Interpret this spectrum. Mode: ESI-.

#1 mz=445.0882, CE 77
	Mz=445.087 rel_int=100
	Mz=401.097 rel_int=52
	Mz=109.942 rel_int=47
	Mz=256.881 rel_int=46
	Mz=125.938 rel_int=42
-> Likely inorganic or metal-containing ion. (p = 0.65). RT = 14.0 min

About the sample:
Organism or sample type: Escherichia coli
Mass spectrometer: Thermo Orbitrap Exploris 240
Material: bacterial cell pellet
Dose: 4x MIC
Time: 4 h
Strain: clinical isolate
Title: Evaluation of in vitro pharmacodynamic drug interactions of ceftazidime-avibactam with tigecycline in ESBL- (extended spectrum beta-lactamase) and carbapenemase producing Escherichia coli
